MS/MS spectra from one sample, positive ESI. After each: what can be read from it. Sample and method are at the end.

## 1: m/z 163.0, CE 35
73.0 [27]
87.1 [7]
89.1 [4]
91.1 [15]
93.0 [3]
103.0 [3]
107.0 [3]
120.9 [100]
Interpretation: Likely inorganic or metal-containing ion. This scan alone may not settle the call. Observed at 30.2 min.

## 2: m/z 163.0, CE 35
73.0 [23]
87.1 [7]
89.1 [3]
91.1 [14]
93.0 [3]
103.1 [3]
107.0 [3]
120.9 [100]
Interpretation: Likely inorganic or metal-containing ion. This scan alone may not settle the call. Observed at 30.2 min.

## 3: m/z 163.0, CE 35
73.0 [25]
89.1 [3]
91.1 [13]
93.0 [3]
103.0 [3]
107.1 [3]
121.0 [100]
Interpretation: Likely inorganic or metal-containing ion. This scan alone may not settle the call. Observed at 30.2 min.

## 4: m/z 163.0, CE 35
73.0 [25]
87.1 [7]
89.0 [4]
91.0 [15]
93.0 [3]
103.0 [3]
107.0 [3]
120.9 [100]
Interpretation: Likely inorganic or metal-containing ion. This scan alone may not settle the call. Observed at 30.3 min.

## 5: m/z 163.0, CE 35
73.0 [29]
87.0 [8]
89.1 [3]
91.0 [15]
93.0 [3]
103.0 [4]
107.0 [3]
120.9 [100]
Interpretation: Likely inorganic or metal-containing ion. This scan alone may not settle the call. Observed at 30.3 min.

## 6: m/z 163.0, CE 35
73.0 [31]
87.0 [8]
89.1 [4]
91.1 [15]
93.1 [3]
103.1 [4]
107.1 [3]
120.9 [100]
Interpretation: Likely inorganic or metal-containing ion. This scan alone may not settle the call. Observed at 30.3 min.

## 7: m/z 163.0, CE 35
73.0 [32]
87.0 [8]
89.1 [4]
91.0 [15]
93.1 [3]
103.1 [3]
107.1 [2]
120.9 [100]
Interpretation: Likely inorganic or metal-containing ion. This scan alone may not settle the call. Observed at 30.4 min.

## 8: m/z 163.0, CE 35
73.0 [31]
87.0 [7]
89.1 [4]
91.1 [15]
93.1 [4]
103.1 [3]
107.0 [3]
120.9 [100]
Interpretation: Likely inorganic or metal-containing ion. This scan alone may not settle the call. Observed at 30.4 min.

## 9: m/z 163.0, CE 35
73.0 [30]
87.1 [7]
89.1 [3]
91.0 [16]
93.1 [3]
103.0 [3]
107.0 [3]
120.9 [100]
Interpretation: Likely inorganic or metal-containing ion. This scan alone may not settle the call. Observed at 30.4 min.

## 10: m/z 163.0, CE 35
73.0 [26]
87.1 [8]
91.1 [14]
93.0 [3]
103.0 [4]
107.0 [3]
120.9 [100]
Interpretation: Likely inorganic or metal-containing ion. This scan alone may not settle the call. Observed at 30.5 min.

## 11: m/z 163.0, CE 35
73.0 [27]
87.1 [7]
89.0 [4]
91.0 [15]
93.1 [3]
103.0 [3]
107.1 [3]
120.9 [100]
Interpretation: Likely inorganic or metal-containing ion. This scan alone may not settle the call. Observed at 30.5 min.

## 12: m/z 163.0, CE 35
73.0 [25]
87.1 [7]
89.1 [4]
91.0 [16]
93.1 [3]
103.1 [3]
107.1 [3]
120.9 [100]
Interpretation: Likely inorganic or metal-containing ion. This scan alone may not settle the call. Observed at 30.5 min.

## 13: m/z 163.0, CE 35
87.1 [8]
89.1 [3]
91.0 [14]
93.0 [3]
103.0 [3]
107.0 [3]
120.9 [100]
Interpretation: Likely inorganic or metal-containing ion. This scan alone may not settle the call. Observed at 30.5 min.

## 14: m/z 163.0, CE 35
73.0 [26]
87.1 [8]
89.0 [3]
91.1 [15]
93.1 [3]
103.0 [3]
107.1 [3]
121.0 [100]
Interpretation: Likely inorganic or metal-containing ion. This scan alone may not settle the call. Observed at 30.6 min.

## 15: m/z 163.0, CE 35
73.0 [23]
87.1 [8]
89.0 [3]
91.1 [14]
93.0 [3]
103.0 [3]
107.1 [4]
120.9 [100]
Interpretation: Likely inorganic or metal-containing ion. This scan alone may not settle the call. Observed at 30.6 min.

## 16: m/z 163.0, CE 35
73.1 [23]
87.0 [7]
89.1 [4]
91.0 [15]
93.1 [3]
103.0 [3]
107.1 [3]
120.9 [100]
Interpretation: Likely inorganic or metal-containing ion. This scan alone may not settle the call. Observed at 30.6 min.

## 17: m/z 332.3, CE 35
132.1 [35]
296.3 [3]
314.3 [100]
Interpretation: Tentative composition C18H38NO4+. Observed at 30.7 min.
Structure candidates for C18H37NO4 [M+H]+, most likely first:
1-dodecyl-2-(hydroxymethyl)piperidine-3,4,5-triol, CCCCCCCCCCCCN1CC(O)C(O)C(O)C1CO (0.34)
2-dodecyl-2-(hydroxymethyl)piperidine-3,4,5-triol, CCCCCCCCCCCCC1(CO)NCC(O)C(O)C1O (0.19)
batzellaside A, CCCCCCCCCCC(O)CC1CC(O)C(O)C(CO)N1 (0.04)
none of these (0.43)

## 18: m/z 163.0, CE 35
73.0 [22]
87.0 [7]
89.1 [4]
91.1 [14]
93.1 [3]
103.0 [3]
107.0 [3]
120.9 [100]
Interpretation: Likely inorganic or metal-containing ion. This scan alone may not settle the call. Observed at 30.7 min.

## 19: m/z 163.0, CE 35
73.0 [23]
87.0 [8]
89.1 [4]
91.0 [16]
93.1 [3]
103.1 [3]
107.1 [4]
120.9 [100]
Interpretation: Likely inorganic or metal-containing ion. This scan alone may not settle the call. Observed at 30.7 min.

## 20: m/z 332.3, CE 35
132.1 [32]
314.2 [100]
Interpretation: Tentative composition C18H38NO4+. This scan alone may not settle the call. Observed at 30.7 min.

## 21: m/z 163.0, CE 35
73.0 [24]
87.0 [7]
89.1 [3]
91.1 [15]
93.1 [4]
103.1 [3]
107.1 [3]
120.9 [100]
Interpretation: Likely inorganic or metal-containing ion. This scan alone may not settle the call. Observed at 30.7 min.

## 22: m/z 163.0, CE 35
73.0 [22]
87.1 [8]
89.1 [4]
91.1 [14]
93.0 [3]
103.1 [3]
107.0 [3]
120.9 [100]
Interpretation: Likely inorganic or metal-containing ion. This scan alone may not settle the call. Observed at 30.8 min.

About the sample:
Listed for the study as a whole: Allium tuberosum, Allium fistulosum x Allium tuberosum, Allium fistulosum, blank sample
Instrument: LTQ-FT (Thermo Fisher Scientific)
Sample: cultivar: Nakamidori; tissue: leaf; organism: Allium fistulosum x Allium tuberosum
Study: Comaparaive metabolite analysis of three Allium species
